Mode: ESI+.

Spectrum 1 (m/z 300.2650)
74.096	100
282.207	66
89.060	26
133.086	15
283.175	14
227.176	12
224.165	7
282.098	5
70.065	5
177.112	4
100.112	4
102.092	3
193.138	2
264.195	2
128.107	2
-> Fragments with one fitting formula: 89.060 C4H9O2+, 74.096 C4H12N+, 70.065 C4H8N+. Elutes at 3.1 min.

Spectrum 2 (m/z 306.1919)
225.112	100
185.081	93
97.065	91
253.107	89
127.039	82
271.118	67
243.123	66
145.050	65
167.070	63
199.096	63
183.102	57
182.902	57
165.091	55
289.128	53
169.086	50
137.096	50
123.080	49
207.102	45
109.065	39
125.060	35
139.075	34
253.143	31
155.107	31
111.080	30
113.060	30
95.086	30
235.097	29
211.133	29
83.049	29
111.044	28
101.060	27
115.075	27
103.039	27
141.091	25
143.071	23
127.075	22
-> Fragments with one fitting formula: 155.107 C9H15O2+, 103.039 C4H7O3+, 101.060 C5H9O2+, 97.065 C6H9O+, 95.086 C7H11+, 83.049 C5H7O+. Tentative formulas, best first: C14H28NO6+, score 0.10. Elutes at 3.1 min.

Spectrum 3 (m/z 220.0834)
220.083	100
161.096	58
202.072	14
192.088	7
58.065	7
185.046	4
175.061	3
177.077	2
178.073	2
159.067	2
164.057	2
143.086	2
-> The ion is C9H10N5O2+. Elutes at 3.1 min.

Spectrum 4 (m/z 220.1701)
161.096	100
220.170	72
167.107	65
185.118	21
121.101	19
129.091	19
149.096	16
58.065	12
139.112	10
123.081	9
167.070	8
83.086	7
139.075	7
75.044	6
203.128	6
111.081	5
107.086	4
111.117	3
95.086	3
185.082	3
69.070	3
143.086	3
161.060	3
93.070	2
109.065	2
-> Tentative composition C14H22NO+. Elutes at 3.2 min.
Peaks: m/z 220.170 C14H22NO+ (precursor); m/z 161.096 C11H13O+ loss of C3H9N; m/z 149.096 C10H13O+ loss of C4H9N; m/z 139.112 C9H15O+ loss of C5H7N; m/z 123.081 C8H11O+ loss of C6H11N; m/z 121.101 C9H13+ loss of C5H9NO; m/z 111.081 C7H11O+; m/z 107.086 C8H11+; m/z 83.086 C6H11+; m/z 58.065 C3H8N+

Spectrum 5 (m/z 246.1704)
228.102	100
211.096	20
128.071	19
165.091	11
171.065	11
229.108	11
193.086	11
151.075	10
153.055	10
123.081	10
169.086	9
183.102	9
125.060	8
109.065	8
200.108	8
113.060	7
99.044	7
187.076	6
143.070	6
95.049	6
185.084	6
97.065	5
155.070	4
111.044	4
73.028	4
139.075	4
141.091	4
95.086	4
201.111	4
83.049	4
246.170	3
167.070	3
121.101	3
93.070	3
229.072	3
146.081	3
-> The ion is C12H24NO4+. A better scan would help confirm this. Some main peaks are unassigned, so the spectrum may be mixed. Elutes at 3.2 min.

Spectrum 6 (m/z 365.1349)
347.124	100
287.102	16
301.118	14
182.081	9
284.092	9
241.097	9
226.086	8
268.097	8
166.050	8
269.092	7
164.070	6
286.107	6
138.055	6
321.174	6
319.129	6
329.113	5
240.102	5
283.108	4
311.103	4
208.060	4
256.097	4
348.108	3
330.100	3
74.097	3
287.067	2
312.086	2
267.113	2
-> Likely formula C17H20N2O7 ([M+H]+, ion C17H21N2O7+). Elutes at 3.2 min.
Peaks: m/z 347.124 C17H19N2O6+ loss of H2O; m/z 329.113 C17H17N2O5+ loss of 2 H2O; m/z 319.129 C16H19N2O5+ loss of CH2O2; m/z 311.103 C17H15N2O4+ loss of 3 H2O; m/z 301.118 C16H17N2O4+ loss of CH2O2 + H2O; m/z 287.102 C15H15N2O4+ loss of C2H6O3; m/z 286.107 C16H16NO4+ loss of CH5NO3; m/z 284.092 C16H14NO4+ loss of CH7NO3; m/z 283.108 C16H15N2O3+ loss of CH6O4; m/z 269.092 C15H13N2O3+ loss of C2H8O4; m/z 268.097 C16H14NO3+ loss of CH7NO4; m/z 241.097 C14H13N2O2+; m/z 240.102 C15H14NO2+; m/z 226.086 C14H12NO2+; m/z 182.081 C9H12NO3+; m/z 166.050 C8H8NO3+; m/z 164.070 C9H10NO2+; m/z 138.055 C7H8NO2+

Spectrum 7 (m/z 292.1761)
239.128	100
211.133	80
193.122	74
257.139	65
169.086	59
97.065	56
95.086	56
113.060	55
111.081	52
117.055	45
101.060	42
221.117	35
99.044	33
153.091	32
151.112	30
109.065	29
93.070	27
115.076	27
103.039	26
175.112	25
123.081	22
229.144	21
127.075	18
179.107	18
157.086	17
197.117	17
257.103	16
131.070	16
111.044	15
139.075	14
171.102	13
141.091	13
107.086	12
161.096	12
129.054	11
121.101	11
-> Likely formula C13H22O6 ([M+NH4]+, ion C13H26NO6+). Elutes at 3.2 min.
Peaks: m/z 257.139 C13H21O5+ loss of H2O + NH3; m/z 239.128 C13H19O4+ loss of 2 H2O + NH3; m/z 229.144 C12H21O4+ loss of CH5NO2; m/z 221.117 C13H17O3+ loss of H9NO3; m/z 211.133 C12H19O3+ loss of CH7NO3; m/z 197.117 C11H17O3+ loss of C2H9NO3; m/z 193.122 C12H17O2+ loss of CH9NO4; m/z 179.107 C11H15O2+; m/z 175.112 C12H15O+; m/z 171.102 C9H15O3+; m/z 161.096 C11H13O+; m/z 157.086 C8H13O3+; m/z 153.091 C9H13O2+; m/z 151.112 C10H15O+; m/z 141.091 C8H13O2+; m/z 139.075 C8H11O2+; m/z 131.070 C6H11O3+; m/z 129.054 C6H9O3+; m/z 127.075 C7H11O2+; m/z 123.081 C8H11O+; m/z 121.101 C9H13+; m/z 117.055 C5H9O3+; m/z 115.076 C6H11O2+; m/z 113.060 C6H9O2+; m/z 111.081 C7H11O+; m/z 111.044 C6H7O2+; m/z 109.065 C7H9O+; m/z 107.086 C8H11+; m/z 103.039 C4H7O3+; m/z 101.060 C5H9O2+; m/z 99.044 C5H7O2+; m/z 97.065 C6H9O+; m/z 95.086 C7H11+; m/z 93.070 C7H9+

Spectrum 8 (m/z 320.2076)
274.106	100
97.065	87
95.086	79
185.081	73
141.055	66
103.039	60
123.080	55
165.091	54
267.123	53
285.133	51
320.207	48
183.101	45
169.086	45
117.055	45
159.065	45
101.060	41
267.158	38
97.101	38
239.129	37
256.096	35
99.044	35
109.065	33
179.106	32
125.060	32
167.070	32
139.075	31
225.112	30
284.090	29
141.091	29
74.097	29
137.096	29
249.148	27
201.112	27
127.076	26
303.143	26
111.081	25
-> Tentative composition C15H30NO6+. The call may need more than this one scan. Elutes at 3.3 min.
Peaks: m/z 320.207 C15H30NO6+ (precursor); m/z 267.158 C15H23O4+ loss of 2 H2O + NH3; m/z 249.148 C15H21O3+ loss of H9NO3; m/z 239.129 C13H19O4+ loss of C2H11NO2; m/z 225.112 C12H17O4+ loss of C3H13NO2; m/z 201.112 C10H17O4+; m/z 169.086 C9H13O3+; m/z 167.070 C9H11O3+; m/z 165.091 C10H13O2+; m/z 159.065 C7H11O4+; m/z 141.091 C8H13O2+; m/z 141.055 C7H9O3+; m/z 139.075 C8H11O2+; m/z 137.096 C9H13O+; m/z 127.076 C7H11O2+; m/z 125.060 C7H9O2+; m/z 123.080 C8H11O+; m/z 117.055 C5H9O3+; m/z 111.081 C7H11O+; m/z 109.065 C7H9O+; m/z 103.039 C4H7O3+; m/z 101.060 C5H9O2+; m/z 99.044 C5H7O2+; m/z 97.101 C7H13+; m/z 97.065 C6H9O+; m/z 95.086 C7H11+

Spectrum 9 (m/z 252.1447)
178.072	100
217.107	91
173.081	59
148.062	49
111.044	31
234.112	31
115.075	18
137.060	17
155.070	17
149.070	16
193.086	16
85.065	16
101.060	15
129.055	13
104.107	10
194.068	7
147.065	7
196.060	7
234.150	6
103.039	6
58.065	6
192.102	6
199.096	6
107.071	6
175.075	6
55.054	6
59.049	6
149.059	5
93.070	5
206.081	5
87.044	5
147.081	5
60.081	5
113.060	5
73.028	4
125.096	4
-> The ion is C10H22NO6+. Elutes at 3.3 min.
Peaks: m/z 217.107 C10H17O5+ loss of H2O + NH3; m/z 199.096 C10H15O4+ loss of 2 H2O + NH3; m/z 173.081 C8H13O4+ loss of C2H9NO2; m/z 155.070 C8H11O3+ loss of C2H11NO3; m/z 149.059 C9H9O2+; m/z 147.065 C6H11O4+; m/z 137.060 C8H9O2+; m/z 129.055 C6H9O3+; m/z 125.096 C8H13O+; m/z 115.075 C6H11O2+; m/z 113.060 C6H9O2+; m/z 111.044 C6H7O2+; m/z 107.071 C4H11O3+; m/z 103.039 C4H7O3+; m/z 101.060 C5H9O2+; m/z 93.070 C7H9+; m/z 87.044 C4H7O2+; m/z 85.065 C5H9O+; m/z 73.028 C3H5O2+; m/z 59.049 C3H7O+; m/z 55.054 C4H7+

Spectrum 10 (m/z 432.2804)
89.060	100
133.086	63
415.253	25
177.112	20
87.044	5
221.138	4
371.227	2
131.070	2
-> Likely Nonaethylene glycol, OCCOCCOCCOCCOCCOCCOCCOCCOCCO (C18H38O10, [M+NH4]+). Class: Organooxygen compounds. Elutes at 3.3 min.
Candidates for C18H38O10 [M+NH4]+, with the chance of each: Nonaethylene glycol, OCCOCCOCCOCCOCCOCCOCCOCCOCCO: 0.88; not listed: 0.12
Peaks: m/z 415.253 C18H39O10+ loss of NH3; m/z 221.138 C10H21O5+; m/z 177.112 C8H17O4+; m/z 133.086 C6H13O3+; m/z 89.060 C4H9O2+; m/z 87.044 C4H7O2+

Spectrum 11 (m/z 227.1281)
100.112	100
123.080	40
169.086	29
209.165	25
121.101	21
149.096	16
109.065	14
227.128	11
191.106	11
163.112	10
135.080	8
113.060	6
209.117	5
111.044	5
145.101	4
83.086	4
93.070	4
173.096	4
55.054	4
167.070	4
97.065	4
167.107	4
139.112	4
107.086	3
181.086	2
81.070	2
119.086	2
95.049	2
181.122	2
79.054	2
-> Likely formula C12H18O4 ([M+H]+, ion C12H19O4+). Elutes at 3.3 min.
Peaks: m/z 227.128 C12H19O4+ (precursor); m/z 209.117 C12H17O3+ loss of H2O; m/z 191.106 C12H15O2+ loss of 2 H2O; m/z 169.086 C9H13O3+ loss of C3H6O; m/z 163.112 C11H15O+ loss of CH2O2 + H2O; m/z 149.096 C10H13O+ loss of C2H6O3; m/z 145.101 C11H13+ loss of CH6O4; m/z 135.080 C9H11O+ loss of C3H8O3; m/z 123.080 C8H11O+; m/z 121.101 C9H13+; m/z 113.060 C6H9O2+; m/z 111.044 C6H7O2+; m/z 109.065 C7H9O+; m/z 83.086 C6H11+

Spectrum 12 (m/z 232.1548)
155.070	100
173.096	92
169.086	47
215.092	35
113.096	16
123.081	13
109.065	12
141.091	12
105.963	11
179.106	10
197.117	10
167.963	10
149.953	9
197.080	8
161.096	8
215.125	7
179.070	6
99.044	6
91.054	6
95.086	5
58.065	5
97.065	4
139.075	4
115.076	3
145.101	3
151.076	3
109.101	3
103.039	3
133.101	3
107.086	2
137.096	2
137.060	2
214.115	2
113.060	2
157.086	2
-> Likely formula C11H18O4 ([M+NH4]+, ion C11H22NO4+). Elutes at 3.3 min.
Peaks: m/z 197.117 C11H17O3+ loss of H2O + NH3; m/z 179.106 C11H15O2+ loss of 2 H2O + NH3; m/z 169.086 C9H13O3+ loss of C2H9NO; m/z 161.096 C11H13O+ loss of H9NO3; m/z 155.070 C8H11O3+ loss of C3H11NO; m/z 141.091 C8H13O2+ loss of C3H9NO2; m/z 123.081 C8H11O+; m/z 113.096 C7H13O+; m/z 109.065 C7H9O+; m/z 99.044 C5H7O2+; m/z 97.065 C6H9O+; m/z 95.086 C7H11+; m/z 91.054 C7H7+

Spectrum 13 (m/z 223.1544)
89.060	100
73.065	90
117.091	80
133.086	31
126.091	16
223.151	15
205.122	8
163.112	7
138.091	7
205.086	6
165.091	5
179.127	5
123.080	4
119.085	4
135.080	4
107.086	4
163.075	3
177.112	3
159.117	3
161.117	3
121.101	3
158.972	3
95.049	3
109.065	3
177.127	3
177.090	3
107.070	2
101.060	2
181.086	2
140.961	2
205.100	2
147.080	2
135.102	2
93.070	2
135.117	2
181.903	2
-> Likely 3,6,9,12-Tetraoxatetradecan-1-ol, CCOCCOCCOCCOCCO (C10H22O5, [M+H]+). Class: Organooxygen compounds. Elutes at 3.3 min.
Candidates for C10H22O5 [M+H]+, with the chance of each: 3,6,9,12-Tetraoxatetradecan-1-ol, CCOCCOCCOCCOCCO: 0.71; not listed: 0.29
Peaks: m/z 179.127 C8H19O4+ loss of C2H4O; m/z 133.086 C6H13O3+ loss of C4H10O2; m/z 123.080 C8H11O+; m/z 119.085 C9H11+; m/z 117.091 C6H13O2+; m/z 89.060 C4H9O2+; m/z 73.065 C4H9O+

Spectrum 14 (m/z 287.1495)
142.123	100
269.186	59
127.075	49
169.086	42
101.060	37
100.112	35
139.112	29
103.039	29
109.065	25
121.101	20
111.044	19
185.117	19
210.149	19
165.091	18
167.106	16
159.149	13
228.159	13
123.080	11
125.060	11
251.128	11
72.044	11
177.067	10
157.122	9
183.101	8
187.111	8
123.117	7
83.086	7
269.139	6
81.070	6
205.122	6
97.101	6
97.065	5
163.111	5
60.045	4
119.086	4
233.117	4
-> Likely formula C14H22O6 ([M+H]+, ion C14H23O6+). A better scan would help confirm this. Elutes at 3.3 min.
Peaks: m/z 269.139 C14H21O5+ loss of H2O; m/z 251.128 C14H19O4+ loss of 2 H2O; m/z 233.117 C14H17O3+ loss of 3 H2O; m/z 205.122 C13H17O2+ loss of CH6O4; m/z 187.111 C13H15O+; m/z 185.117 C10H17O3+; m/z 183.101 C10H15O3+; m/z 169.086 C9H13O3+; m/z 167.106 C10H15O2+; m/z 165.091 C10H13O2+; m/z 163.111 C11H15O+; m/z 157.122 C9H17O2+; m/z 139.112 C9H15O+; m/z 127.075 C7H11O2+; m/z 125.060 C7H9O2+; m/z 123.117 C9H15+; m/z 123.080 C8H11O+; m/z 121.101 C9H13+; m/z 119.086 C9H11+; m/z 111.044 C6H7O2+; m/z 109.065 C7H9O+; m/z 103.039 C4H7O3+; m/z 101.060 C5H9O2+; m/z 97.101 C7H13+; m/z 97.065 C6H9O+; m/z 83.086 C6H11+; m/z 81.070 C6H9+

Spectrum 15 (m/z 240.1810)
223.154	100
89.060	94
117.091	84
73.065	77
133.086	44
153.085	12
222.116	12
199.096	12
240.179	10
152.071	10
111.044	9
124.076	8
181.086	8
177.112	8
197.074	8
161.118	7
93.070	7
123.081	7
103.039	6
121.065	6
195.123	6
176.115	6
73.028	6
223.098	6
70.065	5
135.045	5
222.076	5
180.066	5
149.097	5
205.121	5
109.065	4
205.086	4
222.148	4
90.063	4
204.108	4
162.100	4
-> [M+NH4]+ of C10H22O5; best candidate, uncertain: 3,6,9,12-Tetraoxatetradecan-1-ol, CCOCCOCCOCCOCCO. Class: Organooxygen compounds. Elutes at 3.4 min.
Candidates for C10H22O5 [M+NH4]+, with the chance of each: 3,6,9,12-Tetraoxatetradecan-1-ol, CCOCCOCCOCCOCCO: 0.50; not listed: 0.50
Peaks: m/z 240.179 C10H26NO5+ (precursor); m/z 223.154 C10H23O5+ loss of NH3; m/z 195.123 C8H19O5+ loss of C2H7N; m/z 177.112 C8H17O4+ loss of C2H9NO; m/z 161.118 C8H17O3+ loss of C2H9NO2; m/z 123.081 C8H11O+; m/z 121.065 C8H9O+; m/z 117.091 C6H13O2+; m/z 111.044 C6H7O2+; m/z 109.065 C7H9O+; m/z 103.039 C4H7O3+; m/z 93.070 C7H9+; m/z 89.060 C4H9O2+; m/z 73.065 C4H9O+; m/z 73.028 C3H5O2+

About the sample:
Source given for the study: Cyanobacteria
Mass spectrometer: Q Exactive
Preparation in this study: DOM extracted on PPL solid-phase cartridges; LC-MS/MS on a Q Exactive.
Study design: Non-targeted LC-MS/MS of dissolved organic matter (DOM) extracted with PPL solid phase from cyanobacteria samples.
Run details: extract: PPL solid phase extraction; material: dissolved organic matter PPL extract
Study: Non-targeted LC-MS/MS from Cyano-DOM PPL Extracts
Tags: DOM, Cyanobacteria, Non-Targted MS/MS, Environmental Metabolomics
